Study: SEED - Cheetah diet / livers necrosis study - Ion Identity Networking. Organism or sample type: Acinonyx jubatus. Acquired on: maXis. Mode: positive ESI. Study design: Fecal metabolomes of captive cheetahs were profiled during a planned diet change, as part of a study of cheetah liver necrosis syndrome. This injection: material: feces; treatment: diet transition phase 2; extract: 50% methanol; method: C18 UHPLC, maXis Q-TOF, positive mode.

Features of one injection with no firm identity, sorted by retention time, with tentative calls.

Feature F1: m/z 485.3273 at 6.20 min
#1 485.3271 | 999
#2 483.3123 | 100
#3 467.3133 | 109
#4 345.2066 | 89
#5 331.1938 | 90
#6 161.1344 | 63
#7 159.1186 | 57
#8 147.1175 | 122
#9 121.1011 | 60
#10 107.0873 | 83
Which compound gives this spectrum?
The ion is C30H45O5+.

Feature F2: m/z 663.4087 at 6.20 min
#1 663.4047 | 82 <C35H60NaO10+ (precursor)>
#2 661.2844 | 60
#3 489.3826 | 52
#4 488.3797 | 270
#5 487.3763 | 999 <C29H52NaO4+>
#6 469.3662 | 40 <C29H50NaO3+>
#7 457.1954 | 30
#8 329.1493 | 40
#9 314.1604 | 34
#10 313.1548 | 247
Identity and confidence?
C35H60NaO10+; most likely C35H60O10 as [M+Na]+. No structure assigned. Likely class: Steroids and steroid derivatives.

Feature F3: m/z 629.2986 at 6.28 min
#1 627.4015 | 22
#2 446.1544 | 25
#3 317.1533 | 82
#4 315.1772 | 28
#5 314.1589 | 186
#6 313.1555 | 999 <C18H21N2O3+>
#7 286.1283 | 45
#8 285.1257 | 209 <C16H17N2O3+>
#9 243.1190 | 44
#10 171.1174 | 25
What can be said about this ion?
Tentative composition C35H41N4O7+. Likely class: Tetrapyrroles and derivatives.

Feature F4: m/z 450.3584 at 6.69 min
#1 450.3586 | 999 <C27H48NO4+ (precursor)>
#2 423.1707 | 76
#3 189.1624 | 79
#4 159.1159 | 76
#5 144.1015 | 135 <C7H14NO2+>
#6 137.1306 | 97
#7 109.1025 | 119 <C8H13+>
#8 95.0875 | 171
#9 85.0292 | 264 <C4H5O2+>
#10 81.0704 | 146 <C6H9+>
What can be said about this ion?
The ion is C27H48NO4+. A better scan would help confirm this.

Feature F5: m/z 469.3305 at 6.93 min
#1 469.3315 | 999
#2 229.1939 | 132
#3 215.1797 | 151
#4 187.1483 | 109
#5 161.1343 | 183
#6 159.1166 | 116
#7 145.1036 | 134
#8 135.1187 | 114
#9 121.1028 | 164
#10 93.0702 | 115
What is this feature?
The ion is C30H45O4+.

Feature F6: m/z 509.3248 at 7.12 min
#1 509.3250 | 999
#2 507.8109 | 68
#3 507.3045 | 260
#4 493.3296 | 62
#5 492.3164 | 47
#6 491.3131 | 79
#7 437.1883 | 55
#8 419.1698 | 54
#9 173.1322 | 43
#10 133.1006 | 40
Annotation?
Tentative composition C30H46NaO5+.

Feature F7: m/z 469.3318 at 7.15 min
#1 469.3318 | 999 <C30H45O4+ (precursor)>
#2 331.2293 | 101 <C21H31O3+>
#3 259.1694 | 91 <C17H23O2+>
#4 161.1332 | 69 <C12H17+>
#5 149.1349 | 46
#6 149.0969 | 83 <C10H13O+>
#7 135.1173 | 52 <C10H15+>
#8 121.1013 | 44 <C9H13+>
#9 121.0653 | 110 <C8H9O+>
#10 107.0858 | 45 <C8H11+>
Identity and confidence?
[M+H]+ of C30H44O4; best candidate, uncertain: 3-oxoglycyrrhetinic acid, CC1(C(=O)O)CCC2(C)CCC3(C)C(=CC(=O)C4C5(C)CCC(=O)C(C)(C)C5CCC43C)C2C1.
Ranked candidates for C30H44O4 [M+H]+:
  3-oxoglycyrrhetinic acid, CC1(C(=O)O)CCC2(C)CCC3(C)C(=CC(=O)C4C5(C)CCC(=O)C(C)(C)C5CCC43C)C2C1 0.58
  Glabrolide, CC12CC(OC1=O)C1(C)CCC3(C)C(=CC(=O)C4C5(C)CCC(O)C(C)(C)C5CCC43C)C1C2 0.07
  something else 0.35

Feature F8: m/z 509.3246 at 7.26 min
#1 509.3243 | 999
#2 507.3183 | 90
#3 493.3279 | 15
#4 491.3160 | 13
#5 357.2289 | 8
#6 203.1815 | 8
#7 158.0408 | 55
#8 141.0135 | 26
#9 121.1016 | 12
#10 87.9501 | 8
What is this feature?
The ion is C30H46NaO5+. Another ion of the same compound would help confirm this.

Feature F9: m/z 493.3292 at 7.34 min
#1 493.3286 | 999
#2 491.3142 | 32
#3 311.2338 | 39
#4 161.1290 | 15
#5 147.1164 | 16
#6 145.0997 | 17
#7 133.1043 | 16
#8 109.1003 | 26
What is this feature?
Tentative composition C30H46NaO4+. A better scan would help confirm this.

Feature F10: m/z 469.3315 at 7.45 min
#1 451.3210 | 227 <C30H43O3+>
#2 285.1859 | 492 <C19H25O2+>
#3 233.1553 | 999 <C15H21O2+>
#4 229.1962 | 170 <C17H25+>
#5 187.1487 | 281 <C14H19+>
#6 177.1655 | 173
#7 159.1162 | 165
#8 147.1152 | 210
#9 135.1183 | 228 <C10H15+>
#10 121.1018 | 215 <C9H13+>
What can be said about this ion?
The ion is C30H45O4+. A better scan would help confirm this.

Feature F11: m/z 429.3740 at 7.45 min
#1 312.3000 | 42
#2 311.2951 | 243 <C20H39O2+>
#3 205.1236 | 56 <C13H17O2+>
#4 177.0911 | 13
#5 167.0982 | 19
#6 166.0955 | 123
#7 165.0918 | 999 <C10H13O2+>
#8 137.0965 | 75 <C9H13O+>
#9 135.0827 | 20
#10 69.0709 | 15
What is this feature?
C29H49O2+; most likely C29H48O2 as [M+H]+. No structure assigned. Likely class: Prenol lipids.
Ranked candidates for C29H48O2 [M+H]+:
  Cc1c(C)c2c(c(C)c1O)CCC(C)(C=CCC(C)CCCC(C)CCCC(C)C)O2 0.19
  Cc1c(C)c2c(c(C)c1O)CCC(C)(CCCC(C)CCCC(C)CCC1CC1C)O2 0.05
  C=C(C)C(CCC(C)CCCC(C)C)CCC1(C)CCc2c(C)c(O)c(C)c(C)c2O1 0.04
  CCCCCCCCCCCCCC=CCC1(C)CCc2c(C)c(O)c(C)c(C)c2O1 0.03
  something else 0.69

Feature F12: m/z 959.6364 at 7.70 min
#1 494.3363 | 25
#2 493.3239 | 154
#3 492.3180 | 326
#4 491.3130 | 999 <C30H44NaO4+>
Identity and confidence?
Tentative composition C60H88NaO8+.

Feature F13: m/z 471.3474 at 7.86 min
#1 435.3270 | 411 <C30H43O2+>
#2 295.2428 | 458 <C22H31+>
#3 241.1945 | 466
#4 229.1952 | 999 <C17H25+>
#5 215.1807 | 521 <C16H23+>
#6 187.1487 | 471 <C14H19+>
#7 173.1332 | 493 <C13H17+>
#8 161.1321 | 463 <C12H17+>
#9 159.1181 | 498 <C12H15+>
#10 147.1171 | 412 <C11H15+>
Identity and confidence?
C30H47O4+; most likely C30H46O4 as [M+H]+. No structure assigned.

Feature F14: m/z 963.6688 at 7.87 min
#1 495.3382 | 69
#2 494.3324 | 317
#3 493.3297 | 999 <C30H46NaO4+>
#4 492.3200 | 180
#5 491.3151 | 568
#6 471.3361 | 12
#7 191.1085 | 13
What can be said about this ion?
Tentative composition C60H92NaO8+. Another ion of the same compound would help confirm this.

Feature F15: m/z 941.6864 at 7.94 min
#1 471.3473 | 187 <C30H47O4+>
#2 454.3405 | 328
#3 453.3369 | 999 <C30H45O3+>
#4 436.3300 | 240
#5 435.3262 | 679 <C30H43O2+>
#6 425.3425 | 113 <C29H45O2+>
#7 297.2582 | 214 <C22H33+>
#8 247.2062 | 220 <C17H27O+>
#9 229.1958 | 124 <C17H25+>
#10 207.1748 | 94 <C14H23O+>
Annotation?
Tentative composition C60H93O8+.

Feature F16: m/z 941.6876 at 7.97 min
#1 471.3476 | 180 <C30H47O4+>
#2 454.3401 | 324
#3 453.3372 | 999 <C30H45O3+>
#4 436.3307 | 248
#5 435.3265 | 784 <C30H43O2+>
#6 425.3414 | 114 <C29H45O2+>
#7 313.2549 | 122 <C22H33O+>
#8 297.2589 | 287 <C22H33+>
#9 247.2060 | 223 <C17H27O+>
#10 229.1957 | 137 <C17H25+>
Which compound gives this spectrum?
Tentative composition C60H93O8+.

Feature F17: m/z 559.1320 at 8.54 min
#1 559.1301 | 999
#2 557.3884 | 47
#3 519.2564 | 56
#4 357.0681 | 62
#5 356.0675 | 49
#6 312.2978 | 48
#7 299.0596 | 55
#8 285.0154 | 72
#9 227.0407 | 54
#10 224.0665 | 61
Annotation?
Reads as siloxane background ion. A better scan would help confirm this.

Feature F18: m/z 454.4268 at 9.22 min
#1 436.4152 | 376 <C28H54NO2+>
#2 408.4202 | 281 <C27H54NO+>
#3 271.3196 | 248
#4 270.3160 | 999 <C18H40N+>
#5 268.3013 | 212 <C18H38N+>
#6 185.1375 | 148
#7 184.1342 | 436 <C10H18NO2+>
#8 166.1234 | 753 <C10H16NO+>
#9 138.1286 | 657 <C9H16N+>
#10 121.1015 | 144 <C9H13+>
Best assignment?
[M+H]+ of C28H55NO3; a weak lead is 10-(octadecylamino)-10-oxodecanoic acid, CCCCCCCCCCCCCCCCCCNC(=O)CCCCCCCCC(=O)O or something close to it. Likely class: Fatty Acyls.
Ranked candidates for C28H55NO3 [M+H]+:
  10-(octadecylamino)-10-oxodecanoic acid, CCCCCCCCCCCCCCCCCCNC(=O)CCCCCCCCC(=O)O 0.68
  something else 0.32

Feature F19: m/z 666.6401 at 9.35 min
#1 666.6377 | 220 <C42H84NO4+ (precursor)>
#2 664.6244 | 61
#3 446.7168 | 52
#4 312.3000 | 255
#5 311.2951 | 999 <C20H39O2+>
#6 310.2774 | 43
#7 309.2800 | 123 <C20H37O2+>
#8 284.8150 | 93
#9 283.2639 | 91 <C18H35O2+>
Annotation?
Tentative composition C42H84NO4+.
Ranked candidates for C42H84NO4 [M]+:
  dimethylbis[2-(octadecanoyloxy)ethyl]azanium, CCCCCCCCCCCCCCCCCC(=O)OCC[N+](C)(C)CCOC(=O)CCCCCCCCCCCCCCCCC 0.30
  something else 0.70

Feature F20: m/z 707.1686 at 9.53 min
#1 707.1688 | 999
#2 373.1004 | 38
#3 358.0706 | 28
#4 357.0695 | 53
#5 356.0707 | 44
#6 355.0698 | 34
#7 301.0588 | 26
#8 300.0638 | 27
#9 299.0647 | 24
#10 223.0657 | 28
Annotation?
Reads as siloxane background ion. A better scan would help confirm this.

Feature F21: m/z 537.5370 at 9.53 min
#1 356.0686 | 44
#2 336.8032 | 47
#3 310.3129 | 63 <C20H40NO+>
#4 300.3079 | 85
#5 299.3038 | 173
#6 283.2881 | 180
#7 282.2807 | 999 <C18H36NO+>
#8 281.2951 | 93 <C18H37N2+>
#9 256.2622 | 76
Annotation?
[M+H]+ of C34H68N2O2; a weak lead is N-[2-(hexadecanoylamino)ethyl]hexadecanamide, CCCCCCCCCCCCCCCC(=O)NCCNC(=O)CCCCCCCCCCCCCCC or something close to it. Likely class: Fatty Acyls.
Ranked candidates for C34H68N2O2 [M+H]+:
  N-[2-(hexadecanoylamino)ethyl]hexadecanamide, CCCCCCCCCCCCCCCC(=O)NCCNC(=O)CCCCCCCCCCCCCCC 0.67
  something else 0.33

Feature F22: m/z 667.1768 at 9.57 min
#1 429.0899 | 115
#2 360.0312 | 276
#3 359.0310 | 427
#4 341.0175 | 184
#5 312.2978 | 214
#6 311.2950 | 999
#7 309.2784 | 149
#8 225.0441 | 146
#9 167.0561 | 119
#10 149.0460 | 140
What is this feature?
Reads as siloxane background ion.

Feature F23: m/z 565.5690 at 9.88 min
#1 565.5732 | 87 <C36H73N2O2+ (precursor)>
#2 327.3390 | 264 <C20H43N2O+>
#3 311.3154 | 247
#4 310.3126 | 922 <C20H40NO+>
#5 309.3260 | 177 <C20H41N2+>
#6 300.3074 | 75
#7 299.3065 | 258 <C18H39N2O+>
#8 283.2847 | 376
#9 282.2800 | 999 <C18H36NO+>
#10 281.2974 | 262 <C18H37N2+>
Best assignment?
[M+H]+ of C36H72N2O2; probably N-[2-(hexadecanoylamino)ethyl]octadecanamide, CCCCCCCCCCCCCCCCCC(=O)NCCNC(=O)CCCCCCCCCCCCCCC or a near isomer. Likely class: Fatty Acyls.
Ranked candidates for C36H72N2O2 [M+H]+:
  N-[2-(hexadecanoylamino)ethyl]octadecanamide, CCCCCCCCCCCCCCCCCC(=O)NCCNC(=O)CCCCCCCCCCCCCCC 0.73
  something else 0.27

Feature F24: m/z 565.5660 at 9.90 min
#1 565.5665 | 81 <C36H73N2O2+ (precursor)>
#2 328.3373 | 68
#3 327.3370 | 248 <C20H43N2O+>
#4 311.3141 | 170
#5 310.3113 | 822 <C20H40NO+>
#6 309.3282 | 217 <C20H41N2+>
#7 299.3070 | 250 <C18H39N2O+>
#8 283.2852 | 198
#9 282.2799 | 999 <C18H36NO+>
#10 281.2949 | 173 <C18H37N2+>
What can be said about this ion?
[M+H]+ of C36H72N2O2; probably N-[2-(hexadecanoylamino)ethyl]octadecanamide, CCCCCCCCCCCCCCCCCC(=O)NCCNC(=O)CCCCCCCCCCCCCCC or a near isomer. Likely class: Fatty Acyls.
Ranked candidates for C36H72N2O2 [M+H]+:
  N-[2-(hexadecanoylamino)ethyl]octadecanamide, CCCCCCCCCCCCCCCCCC(=O)NCCNC(=O)CCCCCCCCCCCCCCC 0.73
  something else 0.27

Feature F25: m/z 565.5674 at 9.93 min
#1 565.5645 | 101 <C36H73N2O2+ (precursor)>
#2 328.3411 | 63
#3 327.3372 | 231 <C20H43N2O+>
#4 311.3145 | 194
#5 310.3112 | 918 <C20H40NO+>
#6 309.3282 | 241 <C20H41N2+>
#7 299.3053 | 188 <C18H39N2O+>
#8 283.2842 | 169
#9 282.2801 | 999 <C18H36NO+>
#10 281.2959 | 214 <C18H37N2+>
Identity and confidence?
[M+H]+ of C36H72N2O2; probably N-[2-(hexadecanoylamino)ethyl]octadecanamide, CCCCCCCCCCCCCCCCCC(=O)NCCNC(=O)CCCCCCCCCCCCCCC or a near isomer. Likely class: Fatty Acyls.
Ranked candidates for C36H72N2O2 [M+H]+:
  N-[2-(hexadecanoylamino)ethyl]octadecanamide, CCCCCCCCCCCCCCCCCC(=O)NCCNC(=O)CCCCCCCCCCCCCCC 0.73
  something else 0.27

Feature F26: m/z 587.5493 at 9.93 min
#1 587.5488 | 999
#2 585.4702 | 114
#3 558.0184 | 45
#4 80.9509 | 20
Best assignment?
The ion is C36H72N2NaO2+. Another ion of the same compound would help confirm this.

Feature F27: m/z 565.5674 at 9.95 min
#1 565.5637 | 77 <C36H73N2O2+ (precursor)>
#2 327.3386 | 222 <C20H43N2O+>
#3 311.3145 | 240
#4 310.3113 | 941 <C20H40NO+>
#5 309.3272 | 167 <C20H41N2+>
#6 300.3092 | 41
#7 299.3068 | 228 <C18H39N2O+>
#8 283.2837 | 191
#9 282.2804 | 999 <C18H36NO+>
#10 281.2957 | 210 <C18H37N2+>
Which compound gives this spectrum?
[M+H]+ of C36H72N2O2; probably N-[2-(hexadecanoylamino)ethyl]octadecanamide, CCCCCCCCCCCCCCCCCC(=O)NCCNC(=O)CCCCCCCCCCCCCCC or a near isomer. Likely class: Fatty Acyls.
Ranked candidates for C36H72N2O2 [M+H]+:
  N-[2-(hexadecanoylamino)ethyl]octadecanamide, CCCCCCCCCCCCCCCCCC(=O)NCCNC(=O)CCCCCCCCCCCCCCC 0.73
  something else 0.27

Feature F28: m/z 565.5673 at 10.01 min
#1 565.5667 | 70 <C36H73N2O2+ (precursor)>
#2 328.3404 | 45
#3 327.3373 | 220 <C20H43N2O+>
#4 311.3148 | 220
#5 310.3116 | 997 <C20H40NO+>
#6 309.3273 | 169 <C20H41N2+>
#7 299.3062 | 236 <C18H39N2O+>
#8 283.2835 | 191
#9 282.2800 | 999 <C18H36NO+>
#10 281.2962 | 189 <C18H37N2+>
Which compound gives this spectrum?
[M+H]+ of C36H72N2O2; probably N-[2-(hexadecanoylamino)ethyl]octadecanamide, CCCCCCCCCCCCCCCCCC(=O)NCCNC(=O)CCCCCCCCCCCCCCC or a near isomer. Likely class: Fatty Acyls.
Ranked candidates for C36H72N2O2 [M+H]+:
  N-[2-(hexadecanoylamino)ethyl]octadecanamide, CCCCCCCCCCCCCCCCCC(=O)NCCNC(=O)CCCCCCCCCCCCCCC 0.73
  something else 0.27

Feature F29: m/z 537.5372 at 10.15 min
#1 537.5343 | 47 <C34H69N2O2+ (precursor)>
#2 408.7980 | 48
#3 381.7987 | 47
#4 363.7901 | 82
#5 318.7914 | 64
#6 300.3116 | 51
#7 299.3049 | 198
#8 283.2835 | 178
#9 282.2799 | 999 <C18H36NO+>
#10 281.2931 | 152
Best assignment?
[M+H]+ of C34H68N2O2; a weak lead is N-[2-(hexadecanoylamino)ethyl]hexadecanamide, CCCCCCCCCCCCCCCC(=O)NCCNC(=O)CCCCCCCCCCCCCCC or something close to it. Likely class: Fatty Acyls. A better scan would help confirm this.
Ranked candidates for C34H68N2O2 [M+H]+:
  N-[2-(hexadecanoylamino)ethyl]hexadecanamide, CCCCCCCCCCCCCCCC(=O)NCCNC(=O)CCCCCCCCCCCCCCC 0.68
  something else 0.32

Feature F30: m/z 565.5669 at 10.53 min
#1 565.5640 | 65 <C36H73N2O2+ (precursor)>
#2 562.3979 | 71
#3 327.3384 | 160 <C20H43N2O+>
#4 311.3159 | 213
#5 310.3111 | 936 <C20H40NO+>
#6 309.3258 | 160
#7 299.3070 | 289 <C18H39N2O+>
#8 283.2849 | 239
#9 282.2803 | 999 <C18H36NO+>
#10 281.2930 | 148
Which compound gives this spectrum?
[M+H]+ of C36H72N2O2; probably N-[2-(hexadecanoylamino)ethyl]octadecanamide, CCCCCCCCCCCCCCCCCC(=O)NCCNC(=O)CCCCCCCCCCCCCCC or a near isomer. Likely class: Fatty Acyls.
Ranked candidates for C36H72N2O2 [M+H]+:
  N-[2-(hexadecanoylamino)ethyl]octadecanamide, CCCCCCCCCCCCCCCCCC(=O)NCCNC(=O)CCCCCCCCCCCCCCC 0.73
  something else 0.27

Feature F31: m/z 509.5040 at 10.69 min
#1 310.3111 | 147 <C20H40NO+>
#2 299.3051 | 88 <C18H39N2O+>
#3 283.2831 | 136
#4 282.2804 | 999 <C18H36NO+>
#5 281.2949 | 110 <C18H37N2+>
#6 271.2767 | 229 <C16H35N2O+>
#7 255.2525 | 253
#8 254.2491 | 994 <C16H32NO+>
#9 253.2641 | 119 <C16H33N2+>
#10 226.2168 | 103 <C14H28NO+>
Identity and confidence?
[M+H]+ of C32H64N2O2; a weak lead is N-[2-(tetradecanoylamino)ethyl]hexadecanamide, CCCCCCCCCCCCCCCC(=O)NCCNC(=O)CCCCCCCCCCCCC or something close to it. Likely class: Fatty Acyls.
Ranked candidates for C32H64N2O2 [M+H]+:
  N-[2-(tetradecanoylamino)ethyl]hexadecanamide, CCCCCCCCCCCCCCCC(=O)NCCNC(=O)CCCCCCCCCCCCC 0.50
  something else 0.50

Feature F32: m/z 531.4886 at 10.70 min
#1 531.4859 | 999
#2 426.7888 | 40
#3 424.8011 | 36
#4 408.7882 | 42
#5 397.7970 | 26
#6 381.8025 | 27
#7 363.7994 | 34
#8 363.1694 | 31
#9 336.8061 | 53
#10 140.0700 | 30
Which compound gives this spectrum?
The ion is C32H64N2NaO2+. Another ion of the same compound would help confirm this.

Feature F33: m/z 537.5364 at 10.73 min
#1 408.7853 | 75
#2 381.8006 | 79
#3 371.1664 | 53
#4 363.7874 | 129
#5 336.8028 | 101
#6 318.7911 | 143
#7 299.3030 | 160
#8 283.2835 | 142
#9 282.2792 | 999 <C18H36NO+>
#10 281.2991 | 225
Annotation?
[M+H]+ of C34H68N2O2; a weak lead is N-[2-(hexadecanoylamino)ethyl]hexadecanamide, CCCCCCCCCCCCCCCC(=O)NCCNC(=O)CCCCCCCCCCCCCCC or something close to it. Likely class: Fatty Acyls.
Ranked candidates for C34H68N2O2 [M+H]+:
  N-[2-(hexadecanoylamino)ethyl]hexadecanamide, CCCCCCCCCCCCCCCC(=O)NCCNC(=O)CCCCCCCCCCCCCCC 0.65
  something else 0.35

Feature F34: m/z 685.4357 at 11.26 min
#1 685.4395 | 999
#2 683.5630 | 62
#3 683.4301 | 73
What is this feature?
The ion is C42H63NaO4P+. Another ion of the same compound would help confirm this.
